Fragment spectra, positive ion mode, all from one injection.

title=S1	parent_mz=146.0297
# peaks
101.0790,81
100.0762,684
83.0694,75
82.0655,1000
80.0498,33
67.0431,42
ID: No confident formula. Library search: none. tR 0.2 min.

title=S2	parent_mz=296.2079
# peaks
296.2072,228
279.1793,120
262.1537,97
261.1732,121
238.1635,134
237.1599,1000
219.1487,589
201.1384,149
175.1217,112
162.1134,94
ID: Ion formula probably C14H26N5O2+. Estimated probability 0.51. tR 3.1 min.
Peak assignments: 201.1384 C13H17N2+ loss of CH9N3O2; 219.1487 C13H19N2O+ loss of CH7N3O; 237.1599 C13H21N2O2+ loss of CH5N3; 296.2072 C14H26N5O2+ (precursor)

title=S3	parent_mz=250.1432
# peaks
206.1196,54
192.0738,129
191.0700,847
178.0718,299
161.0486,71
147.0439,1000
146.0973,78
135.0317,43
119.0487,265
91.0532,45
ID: Tentatively 4-Coumaroylcholine, C[N+](C)(C)CCOC(=O)C=Cc1ccc(O)cc1 (C14H20NO3, [M]+). Estimated probability 0.60. tR 3.1 min.
Peak assignments: 119.0487 C8H7O+; 146.0973 C10H12N+; 147.0439 C9H7O2+; 191.0700 C11H11O3+ loss of C3H9N
Possible structures for C14H20NO3 [M]+ (probability): 4-Coumaroylcholine, C[N+](C)(C)CCOC(=O)C=Cc1ccc(O)cc1: 60%; none of these: 40%

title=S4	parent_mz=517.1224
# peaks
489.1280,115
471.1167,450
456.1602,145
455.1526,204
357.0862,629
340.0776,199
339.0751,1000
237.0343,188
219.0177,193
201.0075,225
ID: Losses from the precursor: CO to 489.1280, CH2O2 to 471.1167. No confident formula. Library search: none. tR 3.2 min.

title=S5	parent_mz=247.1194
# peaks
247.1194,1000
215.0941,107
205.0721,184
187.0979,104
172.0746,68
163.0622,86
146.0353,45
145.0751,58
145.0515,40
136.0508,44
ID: Likely formula C12H14N4O2 ([M+H]+, ion C12H15N4O2+). Estimated probability 0.82. tR 3.2 min.
Peak assignments: 136.0508 C6H6N3O+; 145.0515 C7H5N4+; 145.0751 C9H9N2+; 146.0353 C7H4N3O+; 163.0622 C7H7N4O+ loss of C5H8O; 172.0746 C9H8N4+•; 187.0979 C10H11N4+ loss of C2H4O2; 205.0721 C9H9N4O2+ loss of C3H6; 247.1194 C12H15N4O2+ (precursor)

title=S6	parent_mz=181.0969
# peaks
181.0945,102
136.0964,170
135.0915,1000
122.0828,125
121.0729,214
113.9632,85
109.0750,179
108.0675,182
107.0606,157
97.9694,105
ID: Ion formula probably C9H13N2O2+. This spectrum alone may not be enough to confirm it. Estimated probability 0.77. tR 3.3 min.
Peak assignments: 107.0606 C6H7N2+ loss of C3H6O2; 108.0675 C6H8N2+•; 135.0915 C8H11N2+ loss of CH2O2

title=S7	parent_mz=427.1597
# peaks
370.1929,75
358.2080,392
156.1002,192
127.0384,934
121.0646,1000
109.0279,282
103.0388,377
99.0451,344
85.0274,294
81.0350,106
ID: Low-mass fragments fit 121.0646 C8H9O+, 103.0388 C4H7O3+. No confident formula. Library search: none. tR 3.8 min.

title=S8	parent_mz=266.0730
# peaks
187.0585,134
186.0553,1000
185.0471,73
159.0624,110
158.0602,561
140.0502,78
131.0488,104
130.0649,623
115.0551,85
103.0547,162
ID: No confident formula. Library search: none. tR 3.8 min.

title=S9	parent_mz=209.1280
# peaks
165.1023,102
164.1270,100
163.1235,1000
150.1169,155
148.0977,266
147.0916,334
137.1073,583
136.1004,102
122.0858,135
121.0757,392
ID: Ion formula probably C11H17N2O2+. This scan alone may not settle the call. Estimated probability 0.81. tR 4.1 min.
Peak assignments: 121.0757 C7H9N2+ loss of C4H8O2; 136.1004 C8H12N2+•; 137.1073 C8H13N2+ loss of C3H4O2; 147.0916 C9H11N2+ loss of C2H6O2; 163.1235 C10H15N2+ loss of CH2O2; 165.1023 C9H13N2O+ loss of C2H4O

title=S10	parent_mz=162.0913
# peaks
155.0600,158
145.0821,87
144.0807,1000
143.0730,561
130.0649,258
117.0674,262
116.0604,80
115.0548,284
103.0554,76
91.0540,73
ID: Likely Indole-3-ethanol, OCCc1c[nH]c2ccccc12 (C10H11NO, [M+H]+). Estimated probability 0.77. tR 4.1 min.
Peak assignments: 91.0540 C7H7+ loss of C3H5NO; 115.0548 C9H7+ loss of CH5NO; 130.0649 C9H8N+ indolylmethyl (quinolinium); 143.0730 C10H9N+•; 144.0807 C10H10N+ loss of H2O
Possible structures for C10H11NO [M+H]+ (probability): Indole-3-ethanol, OCCc1c[nH]c2ccccc12: 77%; none of these: 23%

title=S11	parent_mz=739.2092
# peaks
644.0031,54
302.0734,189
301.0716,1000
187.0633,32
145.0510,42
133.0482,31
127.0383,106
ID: Tentatively COc1cc(O)c2c(=O)c(OC3OC(COC(=O)CC(C)(O)CC(=O)O)C(O)C(O)C3OC3OCC(O)(CO)C3O)c(-c3ccc(O)cc3)oc2c1 or a related isomer (C33H38O19, [M+H]+). Class: Flavonoids. Estimated probability 0.51. tR 4.5 min.
Peak assignments: 127.0383 C6H7O3+; 301.0716 C16H13O6+

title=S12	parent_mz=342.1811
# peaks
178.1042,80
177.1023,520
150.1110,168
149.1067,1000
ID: Ion formula probably C19H24N3O3+. Estimated probability 0.57. tR 4.6 min.
Peak assignments: 149.1067 C9H13N2+; 177.1023 C10H13N2O+

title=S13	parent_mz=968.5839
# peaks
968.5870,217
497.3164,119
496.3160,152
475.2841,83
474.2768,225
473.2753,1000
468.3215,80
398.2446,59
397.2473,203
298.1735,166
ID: Tentatively CC(C)CC(NC(=O)C(Cc1ccccc1)NC(=O)C1CCCN1C(=O)C1CCCN1C(=O)C(NC(=O)C(NC(=O)C(NC(=O)C1CCCN1C(=O)C(N)C(C)O)C(C)C)C(C)C)C(C)C)C(=O)O or a related isomer (C49H77N9O11, [M+H]+). Estimated probability 0.50. tR 5.0 min.
Peak assignments: 298.1735 C10H20N9O2+; 398.2446 C23H32N3O3+; 468.3215 C28H42N3O3+; 968.5870 C49H78N9O11+ (precursor)
Possible structures for C49H77N9O11 [M+H]+ (probability): CC(C)CC(NC(=O)C(Cc1ccccc1)NC(=O)C1CCCN1C(=O)C1CCCN1C(=O)C(NC(=O)C(NC(=O)C(NC(=O)C1CCCN1C(=O)C(N)C(C)O)C(C)C)C(C)C)C(C)C)C(=O)O: 38%; none of these: 62%

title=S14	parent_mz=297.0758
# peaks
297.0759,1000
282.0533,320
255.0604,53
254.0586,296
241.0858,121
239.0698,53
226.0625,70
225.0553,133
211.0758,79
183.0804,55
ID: Ion formula C17H13O5+; adduct and structure open. Class: Isoflavonoids. Estimated probability 1.00. tR 5.6 min.
Peak assignments: 183.0804 C13H11O+; 211.0758 C14H11O2+ loss of C3H2O3; 225.0553 C14H9O3+ loss of C3H4O2; 226.0625 C14H10O3+•; 239.0698 C15H11O3+ loss of C2H2O2; 241.0858 C15H13O3+ loss of C2O2; 282.0533 C16H10O5+•; 297.0759 C17H13O5+ (precursor)
Possible structures (probability): Pisatin, COc1ccc2c(c1)OCC1(O)c3cc4c(cc3OC21)OCO4 as [M+H-H2O]+: 30%; Maximaisoflavone H, COc1ccc(-c2coc3c4c(ccc3c2=O)OCO4)cc1 as [M+H]+: 11%; 7-(4-methoxyphenyl)-[1,3]dioxolo[4,5-g]chromen-8-one, COc1ccc(-c2coc3cc4c(cc3c2=O)OCO4)cc1 as [M+H]+ (in silico): 6%; 7-(4-methoxyphenyl)-[1,3]dioxolo[4,5-g]chromen-6-one, COc1ccc(-c2cc3cc4c(cc3oc2=O)OCO4)cc1 as [M+H]+: 4%; none of these: 49%

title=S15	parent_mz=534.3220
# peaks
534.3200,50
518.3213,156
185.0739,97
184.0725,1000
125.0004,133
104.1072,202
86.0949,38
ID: Likely the lipid PC 18:2 (C26H48NO8P, [M+H]+). Estimated probability 0.85. tR 6.0 min.
Peak assignments: 104.1072 C5H14NO+; 125.0004 C2H6O4P+; 184.0725 C5H15NO4P+; 534.3200 C26H49NO8P+ (precursor)

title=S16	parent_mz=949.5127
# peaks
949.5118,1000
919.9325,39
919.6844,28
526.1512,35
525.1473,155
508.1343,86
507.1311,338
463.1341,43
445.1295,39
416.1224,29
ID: Tentatively CC1OC(OC2C(OC3C(OC4CCC5(C)C(CCC6(C)C5CC=C5C7CC(C)(C)CC(O)C7(C)CCC56C)C4(C)C)OC(C(=O)O)C(O)C3O)OC(CO)C(O)C2O)C(O)C(O)C1O or a related isomer (C48H78O17, [M+Na]+). Estimated probability 0.67. tR 6.0 min.
Peak assignments: 445.1295 C26H21O7+; 463.1341 C33H19O3+; 507.1311 C18H28NaO15+; 949.5118 C48H78NaO17+ (precursor)

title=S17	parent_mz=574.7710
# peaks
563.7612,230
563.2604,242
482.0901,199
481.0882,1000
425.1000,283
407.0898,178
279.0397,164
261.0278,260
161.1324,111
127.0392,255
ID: Low-mass fragments fit 161.1324 C12H17+, 127.0392 C6H7O3+. No confident formula. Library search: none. tR 6.2 min.

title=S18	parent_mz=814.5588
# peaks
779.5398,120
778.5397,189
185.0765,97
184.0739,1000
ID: Likely formula C44H80NO10P ([M+H]+, ion C44H81NO10P+). Estimated probability 0.75. tR 8.0 min.
Peak assignments: 184.0739 C5H15NO4P+; 778.5397 C44H77NO8P+ loss of 2 H2O
Possible structures (probability): p-isopgf2-pc, CCCCCCCCCCCCCCCC(=O)OCC(COP(=O)([O-])OCC[N+](C)(C)C)OC(=O)CCCC=CCC1C(O)CC(O)C1C=CC(O)CCCCC as [M+H-H2O]+: 11%; CCC=CCC(O)C=CC1C2CC(OO2)C1CC=CCCCC(=O)OC(COCCCCCCCCCCCCCCCC)COP(=O)([O-])OCC[N+](C)(C)C as [M+H]+: 5%; CCCCCCCCCCCCCCC=COCC(COP(=O)([O-])OCC[N+](C)(C)C)OC(=O)CCCC=CCC1C(=O)CC(O)C1C=CC(O)CCCCC as [M+H]+: 5%; CCCCCCCCCCCCCCC=COCC(COP(=O)([O-])OCC[N+](C)(C)C)OC(=O)CCCC=CCC1C(O)CC(=O)C1C=CC(O)CCCCC as [M+H]+: 5%; none of these: 74%

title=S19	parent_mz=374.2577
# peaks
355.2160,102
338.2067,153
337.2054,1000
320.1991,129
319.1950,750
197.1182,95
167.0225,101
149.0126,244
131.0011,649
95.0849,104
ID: Low-mass fragments fit 95.0849 C7H11+. No confident formula. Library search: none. tR 8.2 min.

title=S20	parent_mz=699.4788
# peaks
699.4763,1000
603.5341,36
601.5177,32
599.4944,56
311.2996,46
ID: Ion formula probably C39H70O8P+. What was isolated is the M+2 isotope of that ion. tR 9.5 min.

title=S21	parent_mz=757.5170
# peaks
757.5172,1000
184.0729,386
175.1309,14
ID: Ion formula probably C41H75NO9P+. What was isolated is the M+1 isotope of that ion. Estimated probability 0.55. tR 9.9 min.

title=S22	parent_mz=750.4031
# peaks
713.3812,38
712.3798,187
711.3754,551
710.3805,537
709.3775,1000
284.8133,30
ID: No confident formula. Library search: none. tR 10.3 min.

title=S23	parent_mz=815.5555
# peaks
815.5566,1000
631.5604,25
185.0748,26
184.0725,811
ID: Ion formula probably C43H80N2O10P+. This scan alone may not settle the call. Estimated probability 0.78. tR 10.4 min.
Peak assignments: 184.0725 C5H15NO4P+; 815.5566 C43H80N2O10P+ (precursor)
Possible structures for C43H79N2O10P [M+H]+ (probability): SM(d18:2(4E,14Z)/TXB2), CCCC=CCCCCCCCCC=CC(O)C(COP(=O)([O-])OCC[N+](C)(C)C)NC(=O)CCCC=CCC1C(O)CC(O)OC1C=CC(O)CCCCC: 8%; CCCC=CCCCCCCCCC=CC(O)C(COP(=O)([O-])OCC[N+](C)(C)C)NC(=O)CCCCC(=O)CC1C(O)CC(O)C1C=CC(O)CCCCC: 4%; none of these: 88%

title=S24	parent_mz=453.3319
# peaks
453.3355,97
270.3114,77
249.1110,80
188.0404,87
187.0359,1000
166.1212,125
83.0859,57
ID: Ion formula probably C28H46NaO3+. Estimated probability 0.58. tR 10.5 min.
Peak assignments: 83.0859 C6H11+; 187.0359 C9H8NaO3+; 453.3355 C28H46NaO3+ (precursor)
Possible structures for C28H46O3 [M+Na]+ (probability): Cc1c(O)cc2c(c1C=O)OC(C)(CCCC(C)CCCC(C)CCCC(C)C)CC2: 11%; Cc1cc(O)c(C=O)c2c1OC(C)(CCCC(C)CCCC(C)CCCC(C)C)CC2: 10%; CC(=O)c1c(O)ccc2c1OC(C)(CCCC(C)CCCC(C)CCCC(C)C)CC2: 6%; CC(=O)c1cc2c(cc1O)OC(C)(CCCC(C)CCCC(C)CCCC(C)C)CC2: 4%; none of these: 69%

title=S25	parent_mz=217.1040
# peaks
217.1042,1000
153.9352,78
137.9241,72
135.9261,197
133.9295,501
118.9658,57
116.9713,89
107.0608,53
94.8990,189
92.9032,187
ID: Reads as inorganic or metal-containing ion. Estimated probability 0.80. tR 11.2 min.

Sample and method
Source given for the study: food metagenome
Acquired on: maXis
Preparation in this study: Ethanol extraction; C18 reversed-phase UPLC with Bruker maXis Impact QTOF mass spectrometry.
Extract: ethanol
Method: C18 RP-UPLC, Bruker maXis Impact QTOF
Material: food
Title: ONR - Human Diet - QTOF
Repository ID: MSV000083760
